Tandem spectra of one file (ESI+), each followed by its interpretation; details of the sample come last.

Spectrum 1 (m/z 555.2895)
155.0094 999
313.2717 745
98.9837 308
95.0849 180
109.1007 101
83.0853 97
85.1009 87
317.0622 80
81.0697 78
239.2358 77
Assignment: Probably LPI 16:0, C25H49O12P, as [M+H-H2O]+. Estimated probability 0.82. Retention 316 s.
Annotated peaks: 317.0622 = C9H18O10P+; 313.2717 = C19H37O3+; 239.2358 = C16H31O+; 155.0094 = C3H8O5P+; 109.1007 = C8H13+; 98.9837 = H4O4P+; 95.0849 = C7H11+; 85.1009 = C6H13+; 83.0853 = C6H11+; 81.0697 = C6H9+

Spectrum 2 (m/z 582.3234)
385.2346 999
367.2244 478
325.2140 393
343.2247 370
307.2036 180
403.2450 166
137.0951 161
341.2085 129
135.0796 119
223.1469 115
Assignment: Tentatively CC(=O)C1C(O)CC2(C)C3CC=C4C(CC(OC5OC(CO)C(O)C(O)C5O)C(=O)C4(C)C)C3(C)C(=O)CC12C or a related isomer (C30H44O10, [M+NH4]+). Likely class: Steroids and steroid derivatives. Estimated probability 0.51. Retention 181 s.
Annotated peaks: 403.2450 = C24H35O5+; 385.2346 = C24H33O4+; 343.2247 = C22H31O3+; 341.2085 = C22H29O3+; 325.2140 = C22H29O2+; 307.2036 = C22H27O+; 223.1469 = C17H19+; 137.0951 = C9H13O+; 135.0796 = C9H11O+
Candidates for C30H44O10 [M+NH4]+, with the chance of each: CC(=O)C1C(O)CC2(C)C3CC=C4C(CC(OC5OC(CO)C(O)C(O)C5O)C(=O)C4(C)C)C3(C)C(=O)CC12C 0.39; something else 0.61

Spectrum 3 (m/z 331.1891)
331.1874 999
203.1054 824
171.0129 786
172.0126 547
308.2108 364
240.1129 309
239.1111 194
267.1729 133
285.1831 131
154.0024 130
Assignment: Best ion formula, uncertain: C20H27O4+. Retention 235 s.

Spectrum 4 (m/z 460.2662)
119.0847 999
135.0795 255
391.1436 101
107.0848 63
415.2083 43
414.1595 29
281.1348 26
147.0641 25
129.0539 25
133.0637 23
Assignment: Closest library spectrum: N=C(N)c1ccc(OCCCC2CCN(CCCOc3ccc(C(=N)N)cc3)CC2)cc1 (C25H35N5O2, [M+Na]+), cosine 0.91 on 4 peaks; too weak to name it. Candidate ion formulas, none certain: C26H38NO6+ 0.74. Under C26H38NO6+: fragments: 415.2083 C24H31O6+, 135.0795 C9H11O+, 119.0847 C9H11+, 107.0848 C8H11+. Retention 291 s.

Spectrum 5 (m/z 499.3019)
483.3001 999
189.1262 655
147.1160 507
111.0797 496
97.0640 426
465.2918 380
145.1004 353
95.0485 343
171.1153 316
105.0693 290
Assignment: Ion C30H43O6+, likely [M+H]+ of C30H42O6; structure open. Likely class: Steroids and steroid derivatives. Estimated probability 0.74. Retention 193 s.
Annotated peaks: 189.1262 = C13H17O+; 171.1153 = C13H15+; 147.1160 = C11H15+; 145.1004 = C11H13+; 111.0797 = C7H11O+; 105.0693 = C8H9+; 97.0640 = C6H9O+; 95.0485 = C6H7O+
Candidates for C30H42O6 [M+H]+, with the chance of each: C=C(C)C=CC(=O)C(C)(O)C1C(O)CC2(C)C3CC=C4C(CC(O)C(=O)C4(C)C)C3(C)C(=O)CC12C 0.14; something else 0.86

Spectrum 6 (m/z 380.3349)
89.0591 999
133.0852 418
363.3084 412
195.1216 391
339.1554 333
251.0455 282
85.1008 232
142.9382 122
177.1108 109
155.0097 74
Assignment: Likely 3,6,9,12-Tetraoxatetracosan-1-ol, CCCCCCCCCCCCOCCOCCOCCOCCO or a close isomer (C20H42O5, [M+NH4]+). Likely class: Organooxygen compounds. Estimated probability 0.80. Retention 326 s.
Annotated peaks: 363.3084 = C20H43O5+; 195.1216 = C8H19O5+; 85.1008 = C6H13+
Candidates for C20H42O5 [M+NH4]+, with the chance of each: 3,6,9,12-Tetraoxatetracosan-1-ol, CCCCCCCCCCCCOCCOCCOCCOCCO 0.80; 2-[2-[2-[2-(3-methylundecoxy)ethoxy]ethoxy]ethoxy]ethanol, CCCCCCCCC(C)CCOCCOCCOCCOCCO 0.06; something else 0.14

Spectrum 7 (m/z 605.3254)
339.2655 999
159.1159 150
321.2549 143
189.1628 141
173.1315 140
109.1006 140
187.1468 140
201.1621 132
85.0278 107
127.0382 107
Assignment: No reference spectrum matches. Candidate ion formulas, none certain: C31H50NaO10+ 0.28. By mass alone: 173.1315 C13H17+, 159.1159 C12H15+, 127.0382 C6H7O3+, 109.1006 C8H13+, 85.0278 C4H5O2+. Retention 250 s.

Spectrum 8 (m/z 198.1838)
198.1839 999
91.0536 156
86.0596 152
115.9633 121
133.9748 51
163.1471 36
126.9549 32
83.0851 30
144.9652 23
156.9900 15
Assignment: Best ion formula, uncertain: C12H24NO+. This spectrum alone may not be enough to confirm it. Estimated probability 0.84. Retention 283 s.
Annotated peaks: 198.1839 = C12H24NO+ (precursor); 163.1471 = C12H19+; 91.0536 = C7H7+; 86.0596 = C4H8NO+; 83.0851 = C6H11+

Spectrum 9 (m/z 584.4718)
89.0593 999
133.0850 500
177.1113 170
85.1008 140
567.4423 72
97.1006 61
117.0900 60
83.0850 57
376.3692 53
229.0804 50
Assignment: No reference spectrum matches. No confident formula. By mass alone: 133.0850 C6H13O3+, 117.0900 C6H13O2+, 97.1006 C7H13+, 89.0593 C4H9O2+, 85.1008 C6H13+, 83.0850 C6H11+. Commonly read as 133.0850 (polyethylene glycol unit), 89.0593 (polyethylene glycol unit), though other structures fit. Retention 339 s.

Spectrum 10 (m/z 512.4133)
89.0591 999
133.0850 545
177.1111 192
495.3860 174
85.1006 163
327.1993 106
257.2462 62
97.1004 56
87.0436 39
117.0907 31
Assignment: Likely Dodecylheptaglycol, CCCCCCCCCCCCOCCOCCOCCOCCOCCOCCOCCO or a close isomer (C26H54O8, [M+NH4]+). Likely class: Organooxygen compounds. Estimated probability 0.70. Retention 324 s.
Annotated peaks: 495.3860 = C26H55O8+; 327.1993 = C14H31O8+; 257.2462 = C16H33O2+; 177.1111 = C8H17O4+; 133.0850 = C6H13O3+; 97.1004 = C7H13+; 89.0591 = C4H9O2+; 85.1006 = C6H13+
Candidates for C26H54O8 [M+NH4]+, with the chance of each: Dodecylheptaglycol, CCCCCCCCCCCCOCCOCCOCCOCCOCCOCCOCCO 0.70; something else 0.30

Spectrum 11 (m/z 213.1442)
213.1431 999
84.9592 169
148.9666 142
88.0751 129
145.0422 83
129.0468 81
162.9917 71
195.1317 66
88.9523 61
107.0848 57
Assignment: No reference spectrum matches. No confident formula. Retention 196 s.

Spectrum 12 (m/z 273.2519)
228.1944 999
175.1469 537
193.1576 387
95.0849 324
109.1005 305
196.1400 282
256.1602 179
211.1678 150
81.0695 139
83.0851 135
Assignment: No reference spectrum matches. No confident formula. Losses from the precursor: C2H7N to 228.1944. By mass alone: 83.0851 C6H11+. Retention 241 s.

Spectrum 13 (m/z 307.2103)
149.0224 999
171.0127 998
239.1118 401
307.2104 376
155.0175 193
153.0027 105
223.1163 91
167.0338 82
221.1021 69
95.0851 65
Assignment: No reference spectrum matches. No confident formula. By mass alone: 95.0851 C7H11+. Retention 325 s.

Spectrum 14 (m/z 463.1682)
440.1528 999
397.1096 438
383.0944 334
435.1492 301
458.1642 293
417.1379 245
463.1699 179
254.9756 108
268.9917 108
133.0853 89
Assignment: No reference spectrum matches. No confident formula. By mass alone: 133.0853 C6H13O3+. Retention 314 s.

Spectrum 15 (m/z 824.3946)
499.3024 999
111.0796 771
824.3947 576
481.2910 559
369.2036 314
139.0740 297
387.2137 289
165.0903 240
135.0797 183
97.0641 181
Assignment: Best ion formula, uncertain: C40H62N3O13S+. Estimated probability 0.52. Retention 181 s.
Annotated peaks: 824.3947 = C40H62N3O13S+ (precursor); 165.0903 = C10H13O2+; 139.0740 = C8H11O2+; 135.0797 = C9H11O+; 111.0796 = C7H11O+; 97.0641 = C6H9O+

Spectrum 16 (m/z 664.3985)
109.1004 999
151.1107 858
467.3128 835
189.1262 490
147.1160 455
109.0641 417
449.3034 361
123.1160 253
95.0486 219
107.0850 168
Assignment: Ion C36H58NO10+, likely [M+NH4]+ of C36H54O10; structure open. Estimated probability 0.88. Retention 214 s.
Annotated peaks: 467.3128 = C30H43O4+; 189.1262 = C13H17O+; 151.1107 = C10H15O+; 147.1160 = C11H15+; 123.1160 = C9H15+; 109.1004 = C8H13+; 109.0641 = C7H9O+; 107.0850 = C8H11+; 95.0486 = C6H7O+

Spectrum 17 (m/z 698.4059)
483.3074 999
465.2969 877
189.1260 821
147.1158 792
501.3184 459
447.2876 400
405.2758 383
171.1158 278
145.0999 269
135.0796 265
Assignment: The ion is C36H60NO12+. Estimated probability 0.99. Retention 183 s.
Annotated peaks: 501.3184 = C30H45O6+; 189.1260 = C13H17O+; 171.1158 = C13H15+; 147.1158 = C11H15+; 145.0999 = C11H13+; 135.0796 = C9H11O+

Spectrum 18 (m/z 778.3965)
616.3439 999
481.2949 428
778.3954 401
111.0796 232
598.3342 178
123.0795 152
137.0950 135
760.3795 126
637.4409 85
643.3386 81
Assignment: Best ion formula, uncertain: C40H60NO14+. Estimated probability 0.58. Retention 171 s.
Annotated peaks: 778.3954 = C40H60NO14+ (precursor); 616.3439 = C34H50NO9+; 598.3342 = C34H48NO8+; 137.0950 = C9H13O+; 123.0795 = C8H11O+; 111.0796 = C7H11O+

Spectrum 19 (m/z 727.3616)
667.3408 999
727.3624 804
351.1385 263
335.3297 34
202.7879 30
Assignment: Ion C38H56NaO12+, likely [M+Na]+ of C38H56O12; structure open. Estimated probability 0.75. Retention 273 s.
Annotated peaks: 727.3624 = C38H56NaO12+ (precursor); 667.3408 = C36H52NaO10+; 351.1385 = C16H24NaO7+
Candidates for C38H56O12 [M+Na]+, with the chance of each: CC(=O)OC1CC23CC24CCC(OC2OC(CO)C(O)C(O)C2O)C(C)(C)C4CC=C3C2(C)CC3(O)OC(C(=O)C4OC4(C)C)C(C)C3C12C 0.43; CC(=O)OC1CC23CC24CCC(OC2OC(C(O)CO)C(O)C2O)C(C)(C)C4CC=C3C2(C)C1(C)CC1C(C)C(C(=O)C3OC3(C)C)OC12O 0.10; something else 0.47

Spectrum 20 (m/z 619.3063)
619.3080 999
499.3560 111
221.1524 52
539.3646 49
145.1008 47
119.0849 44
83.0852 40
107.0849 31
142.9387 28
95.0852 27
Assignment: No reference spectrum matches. No confident formula. By mass alone: 145.1008 C11H13+, 119.0849 C9H11+, 107.0849 C8H11+, 95.0852 C7H11+, 83.0852 C6H11+. Retention 328 s.

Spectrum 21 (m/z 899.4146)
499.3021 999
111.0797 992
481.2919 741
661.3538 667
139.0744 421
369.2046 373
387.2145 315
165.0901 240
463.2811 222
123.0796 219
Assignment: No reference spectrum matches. No confident formula. By mass alone: 123.0796 C8H11O+, 111.0797 C7H11O+. Retention 180 s.

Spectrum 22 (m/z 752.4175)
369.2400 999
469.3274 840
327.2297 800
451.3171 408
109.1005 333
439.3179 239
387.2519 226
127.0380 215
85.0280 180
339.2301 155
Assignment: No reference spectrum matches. Candidate ion formulas, none certain: C39H62NO13+ 0.58. Under C39H62NO13+: fragments: 469.3274 C30H45O4+, 451.3171 C30H43O3+, 439.3179 C29H43O3+, 387.2519 C24H35O4+, 369.2400 C24H33O3+, 339.2301 C23H31O2+, 327.2297 C22H31O2+, 127.0380 C6H7O3+, 109.1005 C8H13+, 85.0280 C4H5O2+. Retention 236 s.

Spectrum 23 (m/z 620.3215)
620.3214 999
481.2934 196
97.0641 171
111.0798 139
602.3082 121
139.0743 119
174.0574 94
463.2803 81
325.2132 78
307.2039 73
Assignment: Ion C33H50NO8S+, likely [M+H]+ of C33H49NO8S; structure open. Estimated probability 0.70. Retention 174 s.
Annotated peaks: 620.3214 = C33H50NO8S+ (precursor); 602.3082 = C33H48NO7S+; 463.2803 = C30H39O4+; 325.2132 = C22H29O2+; 307.2039 = C22H27O+; 174.0574 = C7H12NO2S+; 139.0743 = C8H11O2+; 111.0798 = C7H11O+; 97.0641 = C6H9O+

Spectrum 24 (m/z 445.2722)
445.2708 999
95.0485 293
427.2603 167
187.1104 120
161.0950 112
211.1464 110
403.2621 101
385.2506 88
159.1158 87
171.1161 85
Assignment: Best ion formula, uncertain: C30H37O3+. This ion alone may not settle the call. Estimated probability 0.61. Retention 221 s.
Annotated peaks: 445.2708 = C30H37O3+ (precursor); 427.2603 = C30H35O2+; 403.2621 = C28H35O2+; 385.2506 = C28H33O+; 211.1464 = C16H19+; 187.1104 = C13H15O+; 171.1161 = C13H15+; 161.0950 = C11H13O+; 159.1158 = C12H15+; 95.0485 = C6H7O+

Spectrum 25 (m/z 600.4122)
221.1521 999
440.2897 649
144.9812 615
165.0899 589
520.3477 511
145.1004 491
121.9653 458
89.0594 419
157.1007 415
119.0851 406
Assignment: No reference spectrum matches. No confident formula. By mass alone: 157.1007 C12H13+, 145.1004 C11H13+, 119.0851 C9H11+, 89.0594 C4H9O2+. Commonly read as 89.0594 (polyethylene glycol unit), though other structures fit. Retention 344 s.

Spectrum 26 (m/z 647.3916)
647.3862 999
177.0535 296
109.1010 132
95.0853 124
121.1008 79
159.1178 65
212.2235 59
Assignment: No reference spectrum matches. No confident formula. By mass alone: 121.1008 C9H13+, 109.1010 C8H13+, 95.0853 C7H11+. Retention 331 s.

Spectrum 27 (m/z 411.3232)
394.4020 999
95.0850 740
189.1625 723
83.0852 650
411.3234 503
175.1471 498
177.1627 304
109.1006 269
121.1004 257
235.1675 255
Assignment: The ion is C28H43O2+. Estimated probability 1.00. Retention 340 s.
Annotated peaks: 411.3234 = C28H43O2+ (precursor); 235.1675 = C15H23O2+; 189.1625 = C14H21+; 177.1627 = C13H21+; 175.1471 = C13H19+; 121.1004 = C9H13+; 109.1006 = C8H13+; 95.0850 = C7H11+; 83.0852 = C6H11+
Candidates for C28H44O3 [M+H-H2O]+, with the chance of each: CC1CCCC2(C(=O)O)CCC3(C)C(=CCC4C5(C)CCC(O)C(C)C5CCC43C)C12 0.06; CC1CCC2(C(=O)O)CCC3(C)C(=CCC4C5(C)CCC(O)CC5CCC43C)C2C1C 0.04; something else 0.90

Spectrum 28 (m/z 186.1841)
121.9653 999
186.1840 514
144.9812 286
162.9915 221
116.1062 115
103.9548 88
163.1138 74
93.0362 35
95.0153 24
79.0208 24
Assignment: Ion C11H24NO+, likely [M+H]+ of C11H23NO; structure open. Some main peaks are unassigned, so the spectrum may be mixed. Retention 287 s.

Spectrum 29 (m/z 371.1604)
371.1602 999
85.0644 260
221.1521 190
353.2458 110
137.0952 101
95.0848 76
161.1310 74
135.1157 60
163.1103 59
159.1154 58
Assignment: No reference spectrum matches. No confident formula. By mass alone: 161.1310 C12H17+, 159.1154 C12H15+, 137.0952 C9H13O+, 135.1157 C10H15+, 95.0848 C7H11+, 85.0644 C5H9O+. Retention 318 s.

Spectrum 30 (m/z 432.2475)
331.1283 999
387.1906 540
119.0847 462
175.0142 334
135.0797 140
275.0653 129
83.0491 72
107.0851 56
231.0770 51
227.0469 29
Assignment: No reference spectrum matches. Candidate ion formulas, none certain: C21H39NO6P+ 0.34. Losses from the precursor: C2H7N to 387.1906. By mass alone: 135.0797 C9H11O+, 119.0847 C9H11+, 107.0851 C8H11+, 83.0491 C5H7O+. Retention 278 s.

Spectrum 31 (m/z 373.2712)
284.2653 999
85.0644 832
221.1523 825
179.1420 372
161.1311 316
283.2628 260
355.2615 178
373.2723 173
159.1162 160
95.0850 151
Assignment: Ion C24H37O3+, likely [M+H]+ of C24H36O3; structure open. Likely class: Steroids and steroid derivatives. Estimated probability 0.75. Retention 309 s.
Annotated peaks: 373.2723 = C24H37O3+ (precursor); 355.2615 = C24H35O2+; 221.1523 = C14H21O2+; 179.1420 = C12H19O+; 161.1311 = C12H17+; 159.1162 = C12H15+; 95.0850 = C7H11+; 85.0644 = C5H9O+
Candidates for C24H36O3 [M+H]+, with the chance of each: CC(=O)C1CCC2(C)C3CC=C4C(CCC(O)C4(C)C)C3(C)C(=O)CC12C (in silico) 0.13; CC(=O)C1CCC2(C)C3CCC4(C)CC(=O)CCC4(C)C3(C)C(=O)CC12C 0.06; something else 0.81

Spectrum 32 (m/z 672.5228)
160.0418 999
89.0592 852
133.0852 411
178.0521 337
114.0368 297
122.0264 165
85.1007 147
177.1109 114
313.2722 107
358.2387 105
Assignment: Best ion formula, uncertain: C34H74NO11+. Some main peaks are unassigned, so the spectrum may be mixed. Retention 338 s.

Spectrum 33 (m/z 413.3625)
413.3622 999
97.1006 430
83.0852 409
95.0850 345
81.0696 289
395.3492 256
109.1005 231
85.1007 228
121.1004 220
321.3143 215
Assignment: Probably MG 22:1, C25H48O4, as [M+H]+. Estimated probability 0.78. Retention 336 s.
Annotated peaks: 413.3622 = C25H49O4+ (precursor); 395.3492 = C25H47O3+; 321.3143 = C22H41O+; 121.1004 = C9H13+; 109.1005 = C8H13+; 97.1006 = C7H13+; 95.0850 = C7H11+; 85.1007 = C6H13+; 83.0852 = C6H11+; 81.0696 = C6H9+

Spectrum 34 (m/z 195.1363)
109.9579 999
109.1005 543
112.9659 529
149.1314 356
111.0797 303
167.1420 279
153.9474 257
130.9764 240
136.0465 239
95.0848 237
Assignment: Ion C12H19O2+, likely [M+H]+ of C12H18O2; structure open. Retention 238 s.

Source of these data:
Organism: Cucumis melo
MS platform: Q Exactive
Run details: material: seed radicle; treatment: fengycin
Study: Bacterized roots 3 (missing samples)
Tags: roots, non-targeted metabolomics, roote-microbe-interaction
